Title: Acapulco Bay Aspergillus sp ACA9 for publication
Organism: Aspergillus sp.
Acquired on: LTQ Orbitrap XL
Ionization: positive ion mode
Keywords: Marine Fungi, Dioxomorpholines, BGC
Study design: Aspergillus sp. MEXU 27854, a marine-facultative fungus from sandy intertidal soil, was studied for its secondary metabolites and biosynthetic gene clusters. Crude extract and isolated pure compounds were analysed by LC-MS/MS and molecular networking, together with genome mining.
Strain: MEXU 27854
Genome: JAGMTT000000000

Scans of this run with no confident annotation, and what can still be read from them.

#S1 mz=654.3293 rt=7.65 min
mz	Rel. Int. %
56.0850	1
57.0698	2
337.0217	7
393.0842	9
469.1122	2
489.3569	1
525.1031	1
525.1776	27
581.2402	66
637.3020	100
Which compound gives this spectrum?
[M+NH4]+ of C33H50O8P2; best candidate, uncertain: CC(C)(C)c1ccc(OP2(=O)OCC3(CO2)COP(=O)(Oc2ccc(C(C)(C)C)cc2C(C)(C)C)OC3)c(C(C)(C)C)c1. Confidence 0.63.
Possible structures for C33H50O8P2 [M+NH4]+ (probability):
  CC(C)(C)c1ccc(OP2(=O)OCC3(CO2)COP(=O)(Oc2ccc(C(C)(C)C)cc2C(C)(C)C)OC3)c(C(C)(C)C)c1 (63%)
  none of these (37%)
Assigned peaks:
  337.0217 = C11H15O8P2+
  393.0842 = C15H23O8P2+
  525.1776 = C25H35O8P2+
  581.2402 = C29H43O8P2+
  637.3020 = C33H51O8P2+

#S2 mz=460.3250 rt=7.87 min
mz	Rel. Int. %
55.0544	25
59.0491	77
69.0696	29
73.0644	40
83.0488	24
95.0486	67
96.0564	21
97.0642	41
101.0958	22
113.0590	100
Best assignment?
Best ion formula, uncertain: C24H46NO7+. Confidence 0.60.
Assigned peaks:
  55.0544 = C4H7+
  59.0491 = C3H7O+
  69.0696 = C5H9+
  73.0644 = C4H9O+
  83.0488 = C5H7O+
  95.0486 = C6H7O+
  97.0642 = C6H9O+
  101.0958 = C6H13O+
  113.0590 = C6H9O2+

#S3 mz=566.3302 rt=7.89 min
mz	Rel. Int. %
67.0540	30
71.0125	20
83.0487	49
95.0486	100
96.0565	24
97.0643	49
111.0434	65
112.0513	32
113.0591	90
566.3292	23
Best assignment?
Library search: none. Formula candidates: C30H48NO9+ (score 0.85, explains 100%). Under C30H48NO9+: peaks explained: 113.0591 C6H9O2+, 111.0434 C6H7O2+, 97.0643 C6H9O+, 95.0486 C6H7O+, 83.0487 C5H7O+, 71.0125 C3H3O2+, 67.0540 C5H7+.

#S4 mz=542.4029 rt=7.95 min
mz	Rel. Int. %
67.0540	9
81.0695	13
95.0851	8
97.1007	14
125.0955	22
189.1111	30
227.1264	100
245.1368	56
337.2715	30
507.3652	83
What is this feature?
Best ion formula, uncertain: C30H56NO7+.
Assigned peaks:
  67.0540 = C5H7+
  81.0695 = C6H9+
  95.0851 = C7H11+
  97.1007 = C7H13+
  125.0955 = C8H13O+
  189.1111 = C9H17O4+
  227.1264 = C12H19O4+
  245.1368 = C12H21O5+
  337.2715 = C21H37O3+
  507.3652 = C30H51O6+

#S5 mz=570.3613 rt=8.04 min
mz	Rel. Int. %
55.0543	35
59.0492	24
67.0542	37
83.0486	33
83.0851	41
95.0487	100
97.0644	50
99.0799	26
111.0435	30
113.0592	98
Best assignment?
Best ion formula, uncertain: C30H52NO9+. Confidence 0.60.
Assigned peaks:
  55.0543 = C4H7+
  59.0492 = C3H7O+
  67.0542 = C5H7+
  83.0486 = C5H7O+
  83.0851 = C6H11+
  95.0487 = C6H7O+
  97.0644 = C6H9O+
  99.0799 = C6H11O+
  111.0435 = C6H7O2+
  113.0592 = C6H9O2+

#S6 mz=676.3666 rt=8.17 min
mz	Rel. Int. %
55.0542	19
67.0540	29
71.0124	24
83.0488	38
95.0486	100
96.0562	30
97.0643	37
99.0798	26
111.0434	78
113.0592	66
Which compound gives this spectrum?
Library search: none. Formula candidates: C36H54NO11+ (score 0.56, explains 96%). Top candidate: [M+NH4]+ of C36H50O11. Under C36H54NO11+: fragments: 113.0592 C6H9O2+, 111.0434 C6H7O2+, 99.0798 C6H11O+, 97.0643 C6H9O+, 95.0486 C6H7O+, 83.0488 C5H7O+, 71.0124 C3H3O2+, 67.0540 C5H7+, 55.0542 C4H7+.

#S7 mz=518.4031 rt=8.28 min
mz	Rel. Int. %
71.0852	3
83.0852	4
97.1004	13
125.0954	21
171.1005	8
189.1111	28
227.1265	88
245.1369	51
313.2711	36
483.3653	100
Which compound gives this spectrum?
Best ion formula, uncertain: C28H56NO7+.
Assigned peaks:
  97.1004 = C7H13+
  125.0954 = C8H13O+
  171.1005 = C9H15O3+
  189.1111 = C9H17O4+
  227.1265 = C12H19O4+
  245.1369 = C12H21O5+
  483.3653 = C28H51O6+

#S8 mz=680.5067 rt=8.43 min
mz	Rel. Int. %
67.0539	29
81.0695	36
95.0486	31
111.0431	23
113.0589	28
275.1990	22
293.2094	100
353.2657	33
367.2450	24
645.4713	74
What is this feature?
Ion C39H70NO8+, likely [M+NH4]+ of C39H66O8; structure open. Confidence 0.76.
Assigned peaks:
  67.0539 = C5H7+
  81.0695 = C6H9+
  95.0486 = C6H7O+
  111.0431 = C6H7O2+
  113.0589 = C6H9O2+
  275.1990 = C18H27O2+
  293.2094 = C18H29O3+
  367.2450 = C21H35O5+
